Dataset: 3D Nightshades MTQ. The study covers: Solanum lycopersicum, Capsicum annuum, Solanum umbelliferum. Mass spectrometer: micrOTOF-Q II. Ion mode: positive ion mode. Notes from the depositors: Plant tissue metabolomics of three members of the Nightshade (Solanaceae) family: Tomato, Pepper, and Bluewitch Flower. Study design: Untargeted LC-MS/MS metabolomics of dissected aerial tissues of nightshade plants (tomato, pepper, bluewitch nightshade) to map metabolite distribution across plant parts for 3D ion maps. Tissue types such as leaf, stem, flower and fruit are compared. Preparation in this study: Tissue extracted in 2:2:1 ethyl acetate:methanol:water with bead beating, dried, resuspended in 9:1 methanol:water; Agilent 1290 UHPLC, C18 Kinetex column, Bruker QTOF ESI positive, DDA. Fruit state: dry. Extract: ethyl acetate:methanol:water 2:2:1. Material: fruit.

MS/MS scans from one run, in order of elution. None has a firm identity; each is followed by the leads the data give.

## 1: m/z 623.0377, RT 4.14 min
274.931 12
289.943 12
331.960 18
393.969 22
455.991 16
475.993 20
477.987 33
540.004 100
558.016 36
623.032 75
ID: Likely inorganic or metal-containing ion. This scan alone may not settle the call. Confidence 0.76.

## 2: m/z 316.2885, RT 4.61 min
91.051 16
94.062 18
95.085 20 C7H11+
250.255 22 C17H32N+ loss of CH6O3
262.252 14 C18H32N+ loss of 3 H2O
280.264 100 C18H34NO+ loss of 2 H2O
281.263 15
298.273 65 C18H36NO2+ loss of H2O
299.285 13
316.286 13 C18H38NO3+ precursor
ID: Best ion formula, uncertain: C18H38NO3+. Confidence 0.76.

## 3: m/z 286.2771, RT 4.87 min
111.119 11
212.203 6 C13H26NO+ loss of C4H10O
226.252 100 C15H32N+ loss of C2H4O2
227.257 15
268.264 29 C17H34NO+ loss of H2O
284.305 5
ID: Likely formula C17H35NO2 ([M+H]+, ion C17H36NO2+). This scan alone may not settle the call. Confidence 0.88.

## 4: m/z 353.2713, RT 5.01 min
93.071 28 C7H9+
95.084 53 C7H11+
105.069 31 C8H9+
107.085 37 C8H11+
109.099 25
121.100 23 C9H13+
187.148 21 C14H19+ loss of C7H18O4
243.209 23 C18H27+ loss of C3H10O4
261.220 100 C18H29O+ loss of C3H8O3
262.227 27
ID: Likely formula C21H36O4 ([M+H]+, ion C21H37O4+). Class: Fatty Acyls. Confidence 0.89.

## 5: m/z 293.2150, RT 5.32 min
91.055 64 C7H7+
93.069 92 C7H9+
95.049 36 C6H7O+ loss of C12H22O2
105.070 98 C8H9+ loss of C10H20O3
107.052 71
117.070 39 C9H9+ loss of C9H20O3
119.087 51 C9H11+ loss of C9H18O3
121.101 44 C9H13+ loss of C9H16O3
131.085 32 C10H11+ loss of C8H18O3
275.201 100 C18H27O2+ loss of H2O
ID: Best ion formula, uncertain: C18H29O3+. This scan alone may not settle the call. Confidence 0.76.
Structure candidates for C18H28O3 [M+H]+, most likely first: FA 18:4+1O, CCC=CCC1C(=O)C=CC1CCCCCCCC(=O)O (0.15) | 8-[3-oxo-2-[(E)-pent-2-enyl]cyclopenten-1-yl]octanoic acid, CCC=CCC1=C(CCCCCCCC(=O)O)CCC1=O (0.03) | other (0.82)

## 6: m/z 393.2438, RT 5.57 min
95.084 24 C7H11+
98.983 88 H4O4P+
101.073 6
109.102 5 C8H13+
155.009 100 C3H8O5P+
156.012 6
391.326 5
ID: Composition C19H38O6P+; not identified further. Class: Glycerophospholipids. Confidence 0.99.

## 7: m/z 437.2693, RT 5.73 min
95.084 8 C7H11+
98.984 21 H4O4P+
121.100 6 C9H13+
135.117 4
155.011 13
236.166 4
247.244 5 C18H31+ loss of C3H11O7P
265.251 7 C18H33O+ loss of C3H9O6P
339.289 100 C21H39O3+ loss of H3PO4
340.295 20
ID: Likely formula C21H41O7P ([M+H]+, ion C21H42O7P+). Confidence 0.93.

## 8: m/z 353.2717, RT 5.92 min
91.053 20 C7H7+
95.087 21 C7H11+
107.087 21 C8H11+
109.100 26 C8H13+
121.101 20 C9H13+
135.116 18 C10H15+
145.101 18 C11H13+
243.211 18 C18H27+ loss of C3H10O4
261.221 100 C18H29O+ loss of C3H8O3
262.221 26
ID: Likely formula C21H36O4 ([M+H]+, ion C21H37O4+). This scan alone may not settle the call. Confidence 0.71.

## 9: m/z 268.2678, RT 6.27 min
97.100 9 C7H13+ loss of C10H21NO
109.099 3
226.253 100 C15H32N+ loss of C2H2O
227.253 16
ID: Likely formula C17H33NO ([M+H]+, ion C17H34NO+). Confidence 0.72.

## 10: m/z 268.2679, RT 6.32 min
97.100 4 C7H13+ loss of C10H21NO
142.158 4
226.253 100 C15H32N+ loss of C2H2O
227.256 15
ID: Likely formula C17H33NO ([M+H]+, ion C17H34NO+). Confidence 0.72.

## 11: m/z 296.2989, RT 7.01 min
97.102 3
198.217 5
254.284 100 C17H36N+ loss of C2H2O
255.288 16
256.283 3
ID: Best ion formula, uncertain: C19H38NO+. Confidence 0.73.
Structure candidates for C19H37NO [M+H]+, most likely first: CCCCCCCCC=CCCCCCCCNC(C)=O (in silico) (0.18) | other (0.82)

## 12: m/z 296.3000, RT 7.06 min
97.099 4
212.233 5
254.283 100 C17H36N+ loss of C2H2O
255.287 21
296.296 13 C19H38NO+ precursor
ID: Likely formula C19H37NO ([M+H]+, ion C19H38NO+). Confidence 0.74.
Structure candidates for C19H37NO [M+H]+, most likely first: CCCCCCCCC=CCCCCCCCNC(C)=O (in silico) (0.19) | other (0.81)

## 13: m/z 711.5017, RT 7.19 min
109.100 11 C8H13+
113.001 10 CH6O4P+
245.225 10 C18H29+
263.239 23 C18H31O+
337.273 33 C21H37O3+
338.278 11
575.499 13
599.503 100 C39H67O4+ loss of CH5O4P
600.505 50
601.513 15
ID: Tentatively CCCCCC=CCC=CCCCCCCCC(=O)OCC(COP(=O)(O)OC)OC(=O)CCCCCCCC=CCC=CCCCCC or a related isomer (C40H71O8P, [M+H]+). Confidence 0.54.
Structure candidates for C40H71O8P [M+H]+, most likely first: CCCCCC=CCC=CCCCCCCCC(=O)OCC(COP(=O)(O)OC)OC(=O)CCCCCCCC=CCC=CCCCCC (0.54) | CCC=CCC=CCC=CCCCCCCCCCC(=O)OC(COC(=O)CCCCCCCC=CCCCCCC)COP(=O)(O)OC (0.08) | other (0.38)

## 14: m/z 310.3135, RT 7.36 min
268.300 100 C18H38N+ loss of C2H2O
269.307 14
270.278 26 C17H36NO+ loss of C3H4
271.278 3
310.309 20 C20H40NO+ precursor
ID: Best ion formula, uncertain: C20H40NO+. Confidence 0.78.

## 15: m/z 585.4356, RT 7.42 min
105.069 24 C8H9+
109.101 100 C8H13+
119.086 49 C9H11+
145.100 42 C11H13+
157.101 36 C12H13+
159.116 26 C12H15+
197.133 25 C15H17+
209.132 26 C16H17+
211.147 22 C16H19+
221.152 47 C14H21O2+
ID: Likely formula C40H56O3 ([M+H]+, ion C40H57O3+). Confidence 0.80.
Structure candidates for C40H56O3 [M+H]+, most likely first: Antheraxanthin, CC(C=CC=C(C)C=CC1=C(C)CC(O)CC1(C)C)=CC=CC=C(C)C=CC=C(C)C=CC12OC1(C)CC(O)CC2(C)C (0.24) | capsanthin, CC(C=CC=C(C)C=CC(=O)C1(C)CC(O)CC1(C)C)=CC=CC=C(C)C=CC=C(C)C=CC1=C(C)CC(O)CC1(C)C (0.21) | CC(=O)CCCC(C)(C)C(=O)C=CC(C)=CC=CC(C)=CC=CC=C(C)C=CC=C(C)C=CC12OC1(C)CCCC2(C)C (0.04) | other (0.51)

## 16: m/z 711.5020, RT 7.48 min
95.086 21 C7H11+
113.000 23 CH6O4P+
169.026 16 C4H10O5P+
263.237 21 C18H31O+
337.278 35
575.504 25 C37H67O4+ loss of C3H5O4P
597.485 23
599.505 100 C39H67O4+ loss of CH5O4P
600.509 66
601.513 25
ID: Tentatively CCCCCC=CCC=CCCCCCCCC(=O)OCC(COP(=O)(O)OC)OC(=O)CCCCCCCC=CCC=CCCCCC or a related isomer (C40H71O8P, [M+H]+). Confidence 0.54.
Structure candidates for C40H71O8P [M+H]+, most likely first: CCCCCC=CCC=CCCCCCCCC(=O)OCC(COP(=O)(O)OC)OC(=O)CCCCCCCC=CCC=CCCCCC (0.54) | CCC=CCC=CCC=CCCCCCCCCCC(=O)OC(COC(=O)CCCCCCCC=CCCCCCC)COP(=O)(O)OC (0.08) | other (0.38)

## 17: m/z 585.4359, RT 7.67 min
105.069 46 C8H9+
109.101 48 C8H13+
119.085 100 C9H11+
133.100 42 C10H13+
145.101 70 C11H13+
157.101 54 C12H13+
159.114 42
197.132 50 C15H17+
209.133 45 C16H17+
504.357 65
ID: Best ion formula, uncertain: C40H57O3+. Confidence 0.54.
Structure candidates for C40H56O3 [M+H]+, most likely first: Antheraxanthin, CC(C=CC=C(C)C=CC1=C(C)CC(O)CC1(C)C)=CC=CC=C(C)C=CC=C(C)C=CC12OC1(C)CC(O)CC2(C)C (0.22) | capsanthin, CC(C=CC=C(C)C=CC(=O)C1(C)CC(O)CC1(C)C)=CC=CC=C(C)C=CC=C(C)C=CC1=C(C)CC(O)CC1(C)C (0.06) | other (0.72)

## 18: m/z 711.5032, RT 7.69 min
95.085 19 C7H11+
109.102 10 C8H13+
112.999 13 CH6O4P+
263.238 16 C18H31O+
337.273 39 C21H37O3+
575.498 22
597.478 23
599.502 100
600.505 51
601.513 15
ID: Tentatively CCCCCC=CCC=CCCCCCCCC(=O)OCC(COP(=O)(O)OC)OC(=O)CCCCCCCC=CCC=CCCCCC or a related isomer (C40H71O8P, [M+H]+). Confidence 0.54.
Structure candidates for C40H71O8P [M+H]+, most likely first: CCCCCC=CCC=CCCCCCCCC(=O)OCC(COP(=O)(O)OC)OC(=O)CCCCCCCC=CCC=CCCCCC (0.54) | CCC=CCC=CCC=CCCCCCCCCCC(=O)OC(COC(=O)CCCCCCCC=CCCCCCC)COP(=O)(O)OC (0.08) | other (0.38)

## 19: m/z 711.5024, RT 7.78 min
95.086 20 C7H11+
109.101 13 C8H13+
260.240 33
263.236 22 C18H31O+
337.273 25 C21H37O3+
575.494 13
597.485 12
599.503 100 C39H67O4+ loss of CH5O4P
600.506 44
601.511 15
ID: [M+H]+ of C40H71O8P; probably CCCCCC=CCC=CCCCCCCCC(=O)OCC(COP(=O)(O)OC)OC(=O)CCCCCCCC=CCC=CCCCCC or a near isomer. This scan alone may not settle the call. Confidence 0.70.
Structure candidates for C40H71O8P [M+H]+, most likely first: CCCCCC=CCC=CCCCCCCCC(=O)OCC(COP(=O)(O)OC)OC(=O)CCCCCCCC=CCC=CCCCCC (0.40) | CCC=CCC=CCC=CCCCCCCCCCC(=O)OC(COC(=O)CCCCCCCC=CCCCCCC)COP(=O)(O)OC (0.05) | other (0.55)

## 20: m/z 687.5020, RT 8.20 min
95.085 12 C7H11+
113.001 14 CH6O4P+
239.235 6 C16H31O+
263.236 9 C18H31O+
313.274 17 C19H37O3+
337.278 9 C21H37O3+
573.486 14
575.501 100
576.504 49
577.508 13
ID: Tentatively CCCCCC=CCC=CCCCCCCCC(=O)OC(COC(=O)CCCCCCCCCCCCCCC)COP(=O)(O)OC or a related isomer (C38H71O8P, [M+H]+). Class: Glycerophospholipids. Confidence 0.61.
Structure candidates for C38H71O8P [M+H]+, most likely first: CCCCCC=CCC=CCCCCCCCC(=O)OC(COC(=O)CCCCCCCCCCCCCCC)COP(=O)(O)OC (0.61) | CCCCCC=CCC=CCCCCCCCC(=O)OCC(COP(=O)(O)OC)OC(=O)CCCCCCCCCCCCCCC (in silico) (0.04) | other (0.35)

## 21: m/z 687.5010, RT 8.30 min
95.085 12 C7H11+
113.000 12 CH6O4P+
263.238 12 C18H31O+
313.275 17 C19H37O3+
331.261 10 C22H35O2+
337.273 11 C21H37O3+
573.479 12
575.501 100
576.502 28
577.503 9
ID: Tentatively CCCCCC=CCC=CCCCCCCCC(=O)OC(COC(=O)CCCCCCCCCCCCCCC)COP(=O)(O)OC or a related isomer (C38H71O8P, [M+H]+). Confidence 0.59.
Structure candidates for C38H71O8P [M+H]+, most likely first: CCCCCC=CCC=CCCCCCCCC(=O)OC(COC(=O)CCCCCCCCCCCCCCC)COP(=O)(O)OC (0.59) | CCCCCC=CCC=CCCCCCCCC(=O)OCC(COP(=O)(O)OC)OC(=O)CCCCCCCCCCCCCCC (in silico) (0.04) | other (0.37)
